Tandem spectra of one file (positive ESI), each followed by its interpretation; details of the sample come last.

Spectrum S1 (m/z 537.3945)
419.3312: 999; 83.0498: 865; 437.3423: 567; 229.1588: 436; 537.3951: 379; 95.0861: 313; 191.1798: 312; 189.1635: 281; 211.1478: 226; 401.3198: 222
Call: C35H53O4+; most likely C35H56O6 as [M+H-2H2O]+. No structure assigned. Estimated probability 0.74. Retention 6.1 min.
Assigned peaks: 537.3951 C35H53O4+ precursor | 437.3423 C30H45O2+ | 419.3312 C30H43O+ | 229.1588 C16H21O+ | 211.1478 C16H19+ | 191.1798 C14H23+ | 189.1635 C14H21+ | 95.0861 C7H11+ | 83.0498 C5H7O+

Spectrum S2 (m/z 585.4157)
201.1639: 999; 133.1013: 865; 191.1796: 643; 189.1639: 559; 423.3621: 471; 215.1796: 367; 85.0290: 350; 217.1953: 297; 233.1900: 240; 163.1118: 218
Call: Best ion formula, uncertain: C36H57O6+. This scan alone may not settle the call. Estimated probability 0.87. Retention 5.1 min.
Possible structures for C36H56O6 [M+H]+ (probability): CC(=O)OC1C(OC(C)=O)C2(C)CCC3(C)C(=CCC4C5(C)CCC(OC(C)=O)C(C)(C)C5CCC43C)C2CC1(C)C (0.11) | C=C(C)C1CCC2(C(=O)O)CCC3(C)C(CCC4C5(C)CCC(OC(=O)CC(C)(C)OC=O)C(C)(C)C5CCC43C)C12 (0.06) | CC1=C(O)C(=O)CC(OC2CC(C)(C)CC3C4=CCC5C6(C)CCC(O)C(C)(CO)C6CCC5(C)C4(C)CCC23C)O1 (0.06) | CC(=O)OCC1(C)CCC2(COC(C)=O)CCC3(C)C(=CCC4C5(C)CCC(OC(C)=O)C(C)(C)C5CCC43C)C2C1 (0.04) | C=C(C)C1CCC2(C(=O)OCOC(C)=O)CCC3(C)C(CCC4C5(C)CCC(OC(=O)CC)C(C)(C)C5CCC43C)C12 (0.04) | none of these (0.69)
Assigned peaks: 423.3621 C30H47O+ | 233.1900 C16H25O+ | 217.1953 C16H25+ | 215.1796 C16H23+ | 201.1639 C15H21+ | 191.1796 C14H23+ | 189.1639 C14H21+ | 163.1118 C11H15O+ | 133.1013 C10H13+ | 85.0290 C4H5O2+

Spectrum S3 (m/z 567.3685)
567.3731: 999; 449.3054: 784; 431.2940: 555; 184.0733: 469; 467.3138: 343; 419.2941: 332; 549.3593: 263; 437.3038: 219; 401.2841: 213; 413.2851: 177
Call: Mass differences fit H2O to 549.3593. Retention 6.2 min.

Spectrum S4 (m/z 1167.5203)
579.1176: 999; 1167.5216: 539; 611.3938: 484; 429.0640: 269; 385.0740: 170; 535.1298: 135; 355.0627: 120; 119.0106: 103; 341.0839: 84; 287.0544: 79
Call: Ion formula C55H84NaO25+; adduct and structure open. This ion alone may not settle the call. Some main peaks are unassigned, so the spectrum may be mixed. Retention 6.1 min.

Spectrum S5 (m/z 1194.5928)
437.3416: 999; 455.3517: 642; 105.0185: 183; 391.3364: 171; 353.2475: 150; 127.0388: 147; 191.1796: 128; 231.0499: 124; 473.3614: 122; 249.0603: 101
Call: Best ion formula, uncertain: C56H92NO26+. Estimated probability 0.60. Retention 5.1 min.
Assigned peaks: 455.3517 C30H47O3+ | 437.3416 C30H45O2+ | 391.3364 C29H43+ | 353.2475 C24H33O2+ | 231.0499 C9H11O7+ | 191.1796 C14H23+ | 127.0388 C6H7O3+ | 105.0185 C3H5O4+

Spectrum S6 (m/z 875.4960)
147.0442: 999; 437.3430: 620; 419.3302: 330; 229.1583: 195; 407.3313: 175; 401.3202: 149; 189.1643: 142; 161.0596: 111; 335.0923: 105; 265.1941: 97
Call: Best ion formula, uncertain: C50H68N4NaO8+. This ion alone may not settle the call. Estimated probability 0.70. Retention 5.8 min.
Assigned peaks: 437.3430 C30H45O2+ | 419.3302 C28H44NaO+ | 407.3313 C29H43O+ | 229.1583 C14H19N3+• | 189.1643 C14H21+ | 161.0596 C10H9O2+ | 147.0442 C9H7O2+

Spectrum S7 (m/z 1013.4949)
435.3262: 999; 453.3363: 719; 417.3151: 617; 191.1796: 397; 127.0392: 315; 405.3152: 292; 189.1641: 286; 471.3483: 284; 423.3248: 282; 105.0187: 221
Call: Fragments with one fitting formula: 127.0392 C6H7O3+, 105.0187 C3H5O4+. Retention 6.5 min.

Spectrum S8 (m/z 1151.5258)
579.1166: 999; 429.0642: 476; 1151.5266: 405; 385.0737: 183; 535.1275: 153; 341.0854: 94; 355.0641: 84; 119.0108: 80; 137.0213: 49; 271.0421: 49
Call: Best ion formula, uncertain: C55H84NaO24+. Some main peaks are unassigned, so the spectrum may be mixed. Retention 6.1 min.

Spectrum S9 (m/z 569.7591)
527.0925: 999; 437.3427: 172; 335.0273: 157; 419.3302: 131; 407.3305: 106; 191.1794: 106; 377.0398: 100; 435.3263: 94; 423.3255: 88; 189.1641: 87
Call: Unassigned. Retention 6.5 min.

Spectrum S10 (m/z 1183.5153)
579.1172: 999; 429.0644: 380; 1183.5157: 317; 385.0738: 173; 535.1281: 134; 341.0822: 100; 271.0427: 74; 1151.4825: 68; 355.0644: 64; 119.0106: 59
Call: Ion formula C55H84NaO26+; adduct and structure open. This ion alone may not settle the call. Some main peaks are unassigned, so the spectrum may be mixed. Retention 6.3 min.

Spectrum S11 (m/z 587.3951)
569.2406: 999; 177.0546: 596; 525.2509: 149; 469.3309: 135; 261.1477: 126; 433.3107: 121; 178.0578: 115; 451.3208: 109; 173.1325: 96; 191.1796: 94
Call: Best ion formula, uncertain: C35H55O7+. Retention 5.7 min.

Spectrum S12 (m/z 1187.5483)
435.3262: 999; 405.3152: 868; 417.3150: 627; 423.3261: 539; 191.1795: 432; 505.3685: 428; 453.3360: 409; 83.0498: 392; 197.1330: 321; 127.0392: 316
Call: Best ion formula, uncertain: C57H87O26+. Estimated probability 0.78. Retention 6.4 min.
Assigned peaks: 505.3685 C34H49O3+ | 453.3360 C30H45O3+ | 435.3262 C30H43O2+ | 423.3261 C29H43O2+ | 417.3150 C30H41O+ | 405.3152 C29H41O+ | 197.1330 C15H17+ | 191.1795 C14H23+ | 127.0392 C6H7O3+ | 83.0498 C5H7O+

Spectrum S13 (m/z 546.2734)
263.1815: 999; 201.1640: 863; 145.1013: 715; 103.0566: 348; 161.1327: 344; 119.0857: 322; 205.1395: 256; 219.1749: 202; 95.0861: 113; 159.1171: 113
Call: Best ion formula, uncertain: C26H44NO9S+. Estimated probability 0.51. Retention 5.4 min.
Assigned peaks: 219.1749 C15H23O+ | 201.1640 C15H21+ | 161.1327 C12H17+ | 159.1171 C12H15+ | 145.1013 C11H13+ | 119.0857 C9H11+ | 95.0861 C7H11+

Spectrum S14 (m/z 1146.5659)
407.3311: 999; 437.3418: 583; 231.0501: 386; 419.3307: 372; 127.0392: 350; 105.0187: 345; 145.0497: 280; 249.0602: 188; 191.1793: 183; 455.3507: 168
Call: C55H88NO24+; most likely C55H84O24 as [M+NH4]+. No structure assigned. Estimated probability 0.80. Retention 6.1 min.
Assigned peaks: 437.3418 C30H45O2+ | 419.3307 C30H43O+ | 407.3311 C29H43O+ | 231.0501 C9H11O7+ | 191.1793 C14H23+ | 145.0497 C6H9O4+ | 127.0392 C6H7O3+ | 105.0187 C3H5O4+

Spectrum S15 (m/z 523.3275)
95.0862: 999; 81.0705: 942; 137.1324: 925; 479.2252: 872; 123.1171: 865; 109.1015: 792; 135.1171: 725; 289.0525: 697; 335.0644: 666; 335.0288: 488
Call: Best ion formula, uncertain: C29H47O8+. Estimated probability 0.88. Retention 5.7 min.
Assigned peaks: 137.1324 C10H17+ | 135.1171 C10H15+ | 123.1171 C9H15+ | 109.1015 C8H13+ | 95.0862 C7H11+ | 81.0705 C6H9+

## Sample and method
Sample origin: Eryngium yuccifolium
MS platform: Orbitrap Fusion
Study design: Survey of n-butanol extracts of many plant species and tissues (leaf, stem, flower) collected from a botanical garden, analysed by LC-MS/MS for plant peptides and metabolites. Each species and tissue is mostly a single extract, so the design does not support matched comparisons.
Material: leaf
Setting: botanical garden, adult live plants
Project: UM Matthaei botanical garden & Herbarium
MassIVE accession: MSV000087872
